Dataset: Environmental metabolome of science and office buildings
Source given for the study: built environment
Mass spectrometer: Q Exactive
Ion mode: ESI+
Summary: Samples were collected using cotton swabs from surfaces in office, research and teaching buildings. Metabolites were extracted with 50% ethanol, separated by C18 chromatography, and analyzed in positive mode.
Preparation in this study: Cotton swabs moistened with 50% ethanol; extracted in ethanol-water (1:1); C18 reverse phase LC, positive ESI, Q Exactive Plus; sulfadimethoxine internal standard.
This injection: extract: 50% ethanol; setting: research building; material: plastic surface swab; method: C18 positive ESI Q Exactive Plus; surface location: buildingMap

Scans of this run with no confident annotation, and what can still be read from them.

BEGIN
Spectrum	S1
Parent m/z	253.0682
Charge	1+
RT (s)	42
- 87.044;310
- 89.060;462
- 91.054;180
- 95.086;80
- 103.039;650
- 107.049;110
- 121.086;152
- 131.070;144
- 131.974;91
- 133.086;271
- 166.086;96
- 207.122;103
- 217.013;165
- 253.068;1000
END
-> By mass alone: 133.086 C6H13O3+, 131.070 C6H11O3+, 107.049 C7H7O+, 103.039 C4H7O3+, 95.086 C7H11+, 91.054 C7H7+, 89.060 C4H9O2+, 87.044 C4H7O2+. Commonly read as 133.086 (polyethylene glycol unit), 91.054 (benzyl or tropylium), 89.060 (polyethylene glycol unit), though other structures fit. Formula candidates: C10H14NaO6+ (79% of fragment height).

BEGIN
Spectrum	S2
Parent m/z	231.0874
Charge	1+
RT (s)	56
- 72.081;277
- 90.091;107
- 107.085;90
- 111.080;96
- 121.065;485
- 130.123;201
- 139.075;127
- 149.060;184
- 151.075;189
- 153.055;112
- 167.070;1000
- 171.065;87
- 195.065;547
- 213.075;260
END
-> Likely formula C10H14O6 ([M+H]+, ion C10H15O6+). Estimated probability 0.79.
Peak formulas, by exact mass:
- 213.075 C10H13O5+ (H2O lost)
- 195.065 C10H11O4+ (2 H2O lost)
- 171.065 C8H11O4+ (C2H4O2 lost)
- 167.070 C9H11O3+ (CH2O2 + H2O lost)
- 153.055 C8H9O3+ (C2H6O3 lost)
- 151.075 C9H11O2+ (CH4O4 lost)
- 149.060 C9H9O2+ (CH6O4 lost)
- 139.075 C8H11O2+ (C2H4O4 lost)
- 121.065 C8H9O+
- 111.080 C7H11O+
- 107.085 C8H11+

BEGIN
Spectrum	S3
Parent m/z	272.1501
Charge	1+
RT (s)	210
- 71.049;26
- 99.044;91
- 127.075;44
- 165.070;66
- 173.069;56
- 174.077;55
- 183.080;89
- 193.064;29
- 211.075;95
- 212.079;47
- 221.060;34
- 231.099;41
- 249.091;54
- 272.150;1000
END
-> By mass alone: 174.077 C8H8N5+, 127.075 C7H11O2+, 99.044 C5H7O2+, 71.049 C4H7O+.

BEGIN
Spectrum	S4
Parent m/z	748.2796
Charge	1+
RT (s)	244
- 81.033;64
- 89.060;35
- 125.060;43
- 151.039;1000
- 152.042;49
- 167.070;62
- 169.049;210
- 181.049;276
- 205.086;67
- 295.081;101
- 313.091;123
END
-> By mass alone: 169.049 C8H9O4+, 81.033 C5H5O+. Formula candidates: C36H46NO16+ (96% of fragment height).

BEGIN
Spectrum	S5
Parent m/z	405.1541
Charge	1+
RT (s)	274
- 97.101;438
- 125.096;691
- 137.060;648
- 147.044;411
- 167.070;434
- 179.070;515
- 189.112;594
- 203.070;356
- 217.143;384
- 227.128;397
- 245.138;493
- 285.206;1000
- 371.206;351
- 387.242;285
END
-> Likely formula C21H24O8 ([M+H]+, ion C21H25O8+). Estimated probability 0.77.
Peak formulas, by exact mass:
- 227.128 C12H19O4+
- 203.070 C12H11O3+
- 189.112 C9H17O4+
- 179.070 C10H11O3+
- 167.070 C9H11O3+
- 147.044 C9H7O2+
- 137.060 C8H9O2+
- 125.096 C8H13O+
- 97.101 C7H13+
Structure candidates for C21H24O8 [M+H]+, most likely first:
- Nitidanin, COc1cc(C2Oc3cc(C=CCO)cc(OC)c3OC2CO)cc(OC)c1O (14%)
- not listed (86%)

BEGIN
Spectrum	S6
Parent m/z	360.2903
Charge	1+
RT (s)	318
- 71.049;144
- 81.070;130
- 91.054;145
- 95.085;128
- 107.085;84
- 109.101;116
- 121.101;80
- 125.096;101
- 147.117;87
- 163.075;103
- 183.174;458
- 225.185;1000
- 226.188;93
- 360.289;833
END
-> Best ion formula, uncertain: C23H38NO2+. Estimated probability 0.78.
Peak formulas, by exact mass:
- 360.289 precursor
- 225.185 C14H25O2+
- 183.174 C12H23O+
- 163.075 C10H11O2+
- 147.117 C11H15+
- 125.096 C8H13O+
- 121.101 C9H13+
- 109.101 C8H13+
- 107.085 C8H11+
- 95.085 C7H11+
- 91.054 C7H7+
- 81.070 C6H9+
- 71.049 C4H7O+

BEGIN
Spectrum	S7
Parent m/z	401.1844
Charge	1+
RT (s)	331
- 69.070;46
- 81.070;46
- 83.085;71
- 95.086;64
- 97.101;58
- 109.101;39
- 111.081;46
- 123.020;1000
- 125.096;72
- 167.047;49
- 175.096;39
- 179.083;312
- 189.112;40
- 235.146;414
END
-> Likely calcium adduct ion: CaC18H33O7+. Estimated probability 0.55.

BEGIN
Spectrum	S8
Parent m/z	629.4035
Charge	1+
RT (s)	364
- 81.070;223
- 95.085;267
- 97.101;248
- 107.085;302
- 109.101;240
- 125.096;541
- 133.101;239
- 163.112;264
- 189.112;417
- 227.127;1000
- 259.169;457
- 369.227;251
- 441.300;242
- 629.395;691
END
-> Formula candidates: C37H57O8+ (92% of fragment height). The first would be C37H56O8 as [M+H]+. If C37H57O8+: peaks explained: 441.300 C28H41O4+, 369.227 C20H33O6+, 259.169 C17H23O2+, 227.127 C12H19O4+, 189.112 C9H17O4+, 163.112 C11H15O+, 133.101 C10H13+, 125.096 C8H13O+, 109.101 C8H13+, 107.085 C8H11+, 97.101 C7H13+, 95.085 C7H11+, 81.070 C6H9+.
